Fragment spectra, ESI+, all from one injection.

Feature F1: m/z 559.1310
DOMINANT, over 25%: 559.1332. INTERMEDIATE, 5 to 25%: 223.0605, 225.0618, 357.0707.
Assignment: Likely siloxane background ion. A better scan would help confirm this. RT 522 s.

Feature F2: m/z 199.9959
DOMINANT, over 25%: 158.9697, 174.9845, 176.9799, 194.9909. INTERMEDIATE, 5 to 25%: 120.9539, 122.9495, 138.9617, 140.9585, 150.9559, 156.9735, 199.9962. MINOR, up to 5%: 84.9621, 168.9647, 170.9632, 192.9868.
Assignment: Likely inorganic or metal-containing ion. RT 266 s.

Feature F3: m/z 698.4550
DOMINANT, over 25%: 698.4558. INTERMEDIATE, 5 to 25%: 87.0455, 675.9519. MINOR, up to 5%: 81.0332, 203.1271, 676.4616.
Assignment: Likely siloxane background ion. A better scan would help confirm this. RT 582 s.

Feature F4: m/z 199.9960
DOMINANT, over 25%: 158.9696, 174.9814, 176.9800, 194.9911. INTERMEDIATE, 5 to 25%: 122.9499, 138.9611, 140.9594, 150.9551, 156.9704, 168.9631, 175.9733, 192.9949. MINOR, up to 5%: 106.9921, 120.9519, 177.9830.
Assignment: Likely inorganic or metal-containing ion. RT 235 s.

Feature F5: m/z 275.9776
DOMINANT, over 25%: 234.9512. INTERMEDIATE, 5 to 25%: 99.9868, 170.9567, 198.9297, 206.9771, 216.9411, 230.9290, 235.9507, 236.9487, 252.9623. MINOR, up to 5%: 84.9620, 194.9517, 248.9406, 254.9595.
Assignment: Likely inorganic or metal-containing ion. RT 249 s.

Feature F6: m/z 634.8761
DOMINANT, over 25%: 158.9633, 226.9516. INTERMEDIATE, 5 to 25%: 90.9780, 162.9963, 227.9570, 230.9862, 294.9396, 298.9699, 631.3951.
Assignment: Likely inorganic or metal-containing ion. RT 673 s.

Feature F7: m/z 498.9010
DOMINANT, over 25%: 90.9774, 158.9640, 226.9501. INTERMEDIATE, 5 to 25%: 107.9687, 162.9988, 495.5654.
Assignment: Likely salt cluster ion: C7H3O10F6Na6+. RT 684 s.

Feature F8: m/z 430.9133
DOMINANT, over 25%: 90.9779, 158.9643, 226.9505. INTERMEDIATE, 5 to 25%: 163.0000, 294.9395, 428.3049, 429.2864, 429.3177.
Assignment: Likely inorganic or metal-containing ion. RT 672 s.

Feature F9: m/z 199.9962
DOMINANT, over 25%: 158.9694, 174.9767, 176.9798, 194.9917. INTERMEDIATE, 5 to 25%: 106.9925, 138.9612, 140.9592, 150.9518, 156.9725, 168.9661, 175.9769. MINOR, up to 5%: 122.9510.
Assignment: Likely inorganic or metal-containing ion. RT 302 s.

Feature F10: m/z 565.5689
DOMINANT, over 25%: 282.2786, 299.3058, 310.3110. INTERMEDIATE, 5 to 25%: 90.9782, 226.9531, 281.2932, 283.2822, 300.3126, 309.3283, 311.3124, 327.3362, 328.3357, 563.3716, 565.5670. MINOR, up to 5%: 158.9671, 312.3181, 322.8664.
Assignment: [M+H]+ of C36H72N2O2; probably N-[2-(hexadecanoylamino)ethyl]octadecanamide, CCCCCCCCCCCCCCCCCC(=O)NCCNC(=O)CCCCCCCCCCCCCCC or a near isomer. RT 620 s.
Peak formulas, by exact mass: 565.5670: C36H73N2O2+ precursor | 327.3362: C20H43N2O+ | 310.3110: C20H40NO+ | 309.3283: C20H41N2+ | 299.3058: C18H39N2O+ | 282.2786: C18H36NO+
Chance of each structure for C36H72N2O2 [M+H]+: N-[2-(hexadecanoylamino)ethyl]octadecanamide, CCCCCCCCCCCCCCCCCC(=O)NCCNC(=O)CCCCCCCCCCCCCCC 73% | none of these 27%

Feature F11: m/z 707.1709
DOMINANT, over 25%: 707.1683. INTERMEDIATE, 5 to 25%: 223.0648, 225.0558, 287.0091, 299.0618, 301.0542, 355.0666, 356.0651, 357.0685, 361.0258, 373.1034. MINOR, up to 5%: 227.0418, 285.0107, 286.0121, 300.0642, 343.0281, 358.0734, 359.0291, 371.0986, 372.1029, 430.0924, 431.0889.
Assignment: Likely siloxane background ion. A better scan would help confirm this. RT 585 s.

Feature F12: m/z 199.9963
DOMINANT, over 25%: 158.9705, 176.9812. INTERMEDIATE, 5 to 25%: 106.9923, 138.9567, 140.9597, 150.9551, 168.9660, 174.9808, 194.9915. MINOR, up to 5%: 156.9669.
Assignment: Likely inorganic or metal-containing ion. RT 335 s.

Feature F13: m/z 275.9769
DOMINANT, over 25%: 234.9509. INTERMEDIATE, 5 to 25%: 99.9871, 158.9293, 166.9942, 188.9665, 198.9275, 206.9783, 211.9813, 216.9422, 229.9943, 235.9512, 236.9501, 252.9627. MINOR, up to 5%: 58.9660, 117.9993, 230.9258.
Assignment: Likely inorganic or metal-containing ion. RT 279 s.

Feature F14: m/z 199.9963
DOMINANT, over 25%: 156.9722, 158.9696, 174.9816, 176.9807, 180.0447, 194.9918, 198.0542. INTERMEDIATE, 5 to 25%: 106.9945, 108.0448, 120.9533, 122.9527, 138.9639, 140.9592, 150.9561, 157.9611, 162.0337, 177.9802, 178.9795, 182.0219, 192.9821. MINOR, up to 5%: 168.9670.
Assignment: Likely inorganic or metal-containing ion. RT 209 s.

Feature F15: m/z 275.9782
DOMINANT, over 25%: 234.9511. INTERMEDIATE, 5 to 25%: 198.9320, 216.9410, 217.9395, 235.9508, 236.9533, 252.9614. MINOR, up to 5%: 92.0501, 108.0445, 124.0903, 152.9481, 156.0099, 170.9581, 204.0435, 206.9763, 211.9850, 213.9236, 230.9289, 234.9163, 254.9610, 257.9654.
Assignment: Likely inorganic or metal-containing ion. RT 217 s.

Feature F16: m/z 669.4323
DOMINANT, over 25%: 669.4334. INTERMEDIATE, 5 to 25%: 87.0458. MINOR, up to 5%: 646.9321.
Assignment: Tentative composition C40H61O8+. A better scan would help confirm this. RT 572 s.

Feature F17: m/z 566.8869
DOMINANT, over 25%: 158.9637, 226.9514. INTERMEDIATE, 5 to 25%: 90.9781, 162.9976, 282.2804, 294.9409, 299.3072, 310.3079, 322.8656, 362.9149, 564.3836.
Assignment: Likely inorganic or metal-containing ion. RT 670 s.

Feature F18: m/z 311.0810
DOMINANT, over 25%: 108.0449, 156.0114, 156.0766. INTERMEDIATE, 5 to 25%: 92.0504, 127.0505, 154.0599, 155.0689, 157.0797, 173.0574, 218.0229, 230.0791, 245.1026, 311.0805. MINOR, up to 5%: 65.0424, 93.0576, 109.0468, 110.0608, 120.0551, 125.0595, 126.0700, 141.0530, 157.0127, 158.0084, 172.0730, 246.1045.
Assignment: [M+H]+ of C12H14N4O4S, probably Sulfadimethoxine, COc1cc(NS(=O)(=O)c2ccc(N)cc2)nc(OC)n1. RT 261 s.
Peak formulas, by exact mass: 311.0805: C12H15N4O4S+ precursor | 245.1026: C12H13N4O2+ loss of H2O2S | 218.0229: C6H8N3O4S+ (piece *S(=O)(=O)Nc1cc(OC)nc(OC)n1) | 156.0766: C6H10N3O2+ (piece *Nc1cc(OC)nc(OC)n1) | 156.0114: C6H6NO2S+ (piece *S(=O)(=O)c1ccc(N)cc1) | 127.0505: C5H7N2O2+ | 108.0449: C6H6NO+ | 92.0504: C6H6N+ (piece *c1ccc(N)cc1)
Chance of each structure for C12H14N4O4S [M+H]+: Sulfadimethoxine, COc1cc(NS(=O)(=O)c2ccc(N)cc2)nc(OC)n1 79% | sulphamoprine, COc1cc(OC)nc(NS(=O)(=O)c2ccc(N)cc2)n1 9% | Sulfadoxine, COc1ncnc(NS(=O)(=O)c2ccc(N)cc2)c1OC 5% | none of these 7%

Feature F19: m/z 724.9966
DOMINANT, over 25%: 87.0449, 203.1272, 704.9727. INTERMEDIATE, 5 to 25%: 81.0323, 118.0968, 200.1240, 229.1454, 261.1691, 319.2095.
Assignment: No confident formula. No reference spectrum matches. RT 592 s.

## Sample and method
Organism: Mus musculus
MS platform: maXis
Preparation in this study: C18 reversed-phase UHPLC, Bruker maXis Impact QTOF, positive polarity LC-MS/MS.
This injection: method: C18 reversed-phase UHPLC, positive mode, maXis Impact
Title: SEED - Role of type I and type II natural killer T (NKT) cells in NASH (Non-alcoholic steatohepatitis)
